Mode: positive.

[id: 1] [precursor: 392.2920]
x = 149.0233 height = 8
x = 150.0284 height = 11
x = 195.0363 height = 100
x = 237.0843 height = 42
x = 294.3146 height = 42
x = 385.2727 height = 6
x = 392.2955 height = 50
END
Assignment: Neutral losses: H3PO4 to 294.3146. Ion formula probably C20H43NO4P+. This scan alone may not settle the call. Eluted at 7.2 min.

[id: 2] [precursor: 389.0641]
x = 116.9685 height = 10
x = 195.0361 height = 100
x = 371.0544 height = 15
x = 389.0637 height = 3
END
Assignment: The ion at 195.0361 would be the monomer if this is a proton-bound dimer. Neutral losses: H2O to 371.0544. No confident formula. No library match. Eluted at 7.6 min.

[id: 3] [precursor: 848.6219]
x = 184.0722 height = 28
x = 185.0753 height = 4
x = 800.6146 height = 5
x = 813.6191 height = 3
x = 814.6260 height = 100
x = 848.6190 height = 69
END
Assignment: Ion formula probably C49H87NO8P+. This scan alone may not settle the call. Eluted at 7.0 min.

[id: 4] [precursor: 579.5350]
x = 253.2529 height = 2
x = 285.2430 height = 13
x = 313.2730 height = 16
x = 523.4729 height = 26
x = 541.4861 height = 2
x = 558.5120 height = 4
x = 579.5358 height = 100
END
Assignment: Neutral losses: C4H8 to 523.4729. Ion formula probably C37H71O4+. Eluted at 7.3 min.

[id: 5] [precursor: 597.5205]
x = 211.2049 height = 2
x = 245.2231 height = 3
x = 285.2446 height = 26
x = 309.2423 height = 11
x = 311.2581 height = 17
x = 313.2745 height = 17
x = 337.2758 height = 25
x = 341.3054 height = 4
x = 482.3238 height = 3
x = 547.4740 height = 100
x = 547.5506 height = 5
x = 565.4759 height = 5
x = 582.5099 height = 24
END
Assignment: Formula candidates: C35H69N2O5+ 0.63. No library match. Eluted at 7.0 min.

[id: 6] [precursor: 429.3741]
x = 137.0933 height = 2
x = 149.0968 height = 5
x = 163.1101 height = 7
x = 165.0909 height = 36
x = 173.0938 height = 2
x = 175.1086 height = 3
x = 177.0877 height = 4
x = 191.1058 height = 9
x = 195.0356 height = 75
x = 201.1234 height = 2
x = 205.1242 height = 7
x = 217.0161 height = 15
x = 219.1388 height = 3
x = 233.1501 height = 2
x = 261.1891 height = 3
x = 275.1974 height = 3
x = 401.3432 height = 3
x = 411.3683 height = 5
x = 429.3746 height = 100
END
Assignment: Ion formula C29H49O2+; adduct and structure open. This scan alone may not settle the call. Eluted at 7.1 min.

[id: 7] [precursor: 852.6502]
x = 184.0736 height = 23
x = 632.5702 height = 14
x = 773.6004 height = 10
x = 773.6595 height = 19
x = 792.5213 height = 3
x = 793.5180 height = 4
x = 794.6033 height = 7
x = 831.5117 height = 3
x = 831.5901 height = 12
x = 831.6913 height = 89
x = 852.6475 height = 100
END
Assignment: Ion formula probably C49H91NO8P+. Eluted at 7.5 min.

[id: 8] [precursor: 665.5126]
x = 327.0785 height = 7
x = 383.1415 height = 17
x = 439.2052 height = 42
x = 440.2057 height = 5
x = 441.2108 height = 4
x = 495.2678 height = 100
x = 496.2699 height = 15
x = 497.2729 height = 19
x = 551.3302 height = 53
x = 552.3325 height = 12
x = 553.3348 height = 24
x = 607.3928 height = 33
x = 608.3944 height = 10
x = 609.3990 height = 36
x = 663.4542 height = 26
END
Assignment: Ion formula C41H70NaO5+; adduct and structure open. This ion alone may not settle the call. Some main peaks are unassigned, so the spectrum may be mixed. Eluted at 7.6 min.

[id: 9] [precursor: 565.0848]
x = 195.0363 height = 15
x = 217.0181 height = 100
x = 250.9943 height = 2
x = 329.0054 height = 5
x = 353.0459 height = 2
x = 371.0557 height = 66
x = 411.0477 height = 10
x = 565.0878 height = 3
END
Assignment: Formula candidates: C16H27N2O16P2+ 0.53. If right, neutral C16H26N2O16P2, [M+H]+. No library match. Eluted at 7.5 min.

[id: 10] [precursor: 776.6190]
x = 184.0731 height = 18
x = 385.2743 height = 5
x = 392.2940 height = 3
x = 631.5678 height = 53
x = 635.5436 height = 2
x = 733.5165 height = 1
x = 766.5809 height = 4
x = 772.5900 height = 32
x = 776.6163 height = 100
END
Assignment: Tentatively the lipid PC 35:0 (C43H86NO8P, [M+H]+). This scan alone may not settle the call. Eluted at 7.5 min.

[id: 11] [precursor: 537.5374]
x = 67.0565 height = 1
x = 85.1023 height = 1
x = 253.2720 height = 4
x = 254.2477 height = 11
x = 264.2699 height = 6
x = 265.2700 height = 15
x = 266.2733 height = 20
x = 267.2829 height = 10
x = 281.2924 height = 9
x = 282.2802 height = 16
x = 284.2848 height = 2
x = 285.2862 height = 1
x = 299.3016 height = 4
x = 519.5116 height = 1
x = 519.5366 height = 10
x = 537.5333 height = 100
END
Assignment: Ion formula probably C34H69N2O2+. Eluted at 7.1 min.
Candidates for C34H68N2O2 [M+H]+, with the chance of each: N-(1-amino-3-hydroxyoctadec-4-en-2-yl)hexadecanamide, CCCCCCCCCCCCCC=CC(O)C(CN)NC(=O)CCCCCCCCCCCCCCC, p=0.20; not listed, p=0.80

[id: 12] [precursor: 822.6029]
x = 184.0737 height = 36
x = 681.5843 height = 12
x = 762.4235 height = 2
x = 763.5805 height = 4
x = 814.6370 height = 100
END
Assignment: Neutral losses: C2H8NO4P to 681.5843. Ion formula probably C47H85NO8P+. Eluted at 7.6 min.

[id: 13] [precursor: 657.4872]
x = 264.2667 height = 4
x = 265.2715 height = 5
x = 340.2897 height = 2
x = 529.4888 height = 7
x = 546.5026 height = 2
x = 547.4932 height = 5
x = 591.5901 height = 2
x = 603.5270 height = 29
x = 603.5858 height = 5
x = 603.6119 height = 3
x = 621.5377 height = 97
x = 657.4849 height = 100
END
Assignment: Ion formula C39H70KO5+; adduct and structure open. This ion alone may not settle the call. Some main peaks are unassigned, so the spectrum may be mixed. Eluted at 7.7 min.

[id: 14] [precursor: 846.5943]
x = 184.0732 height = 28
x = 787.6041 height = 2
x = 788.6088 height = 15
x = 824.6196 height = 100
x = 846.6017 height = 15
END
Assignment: Ion formula probably C47H86NNaO8P+. This ion alone may not settle the call. Some main peaks are unassigned, so the spectrum may be mixed. Eluted at 7.1 min.

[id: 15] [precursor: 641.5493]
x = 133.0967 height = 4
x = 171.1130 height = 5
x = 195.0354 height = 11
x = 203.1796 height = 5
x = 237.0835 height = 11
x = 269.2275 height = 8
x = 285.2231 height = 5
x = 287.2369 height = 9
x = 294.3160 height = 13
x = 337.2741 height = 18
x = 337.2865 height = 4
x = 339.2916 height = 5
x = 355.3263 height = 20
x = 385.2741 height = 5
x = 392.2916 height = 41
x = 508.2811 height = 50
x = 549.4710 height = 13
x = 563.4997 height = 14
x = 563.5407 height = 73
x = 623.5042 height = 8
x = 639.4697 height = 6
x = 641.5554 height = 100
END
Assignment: Neutral losses: C6H6 to 563.4997. Low-mass fragments fit 133.0967 C5H13N2O2+. No confident formula. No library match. Eluted at 7.2 min.

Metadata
Source: Rattus norvegicus
Preparation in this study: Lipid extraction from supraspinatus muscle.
Material: supraspinatus muscle
Time: 30 days after surgery
Health: rotator cuff tear
Setting: right shoulder
Data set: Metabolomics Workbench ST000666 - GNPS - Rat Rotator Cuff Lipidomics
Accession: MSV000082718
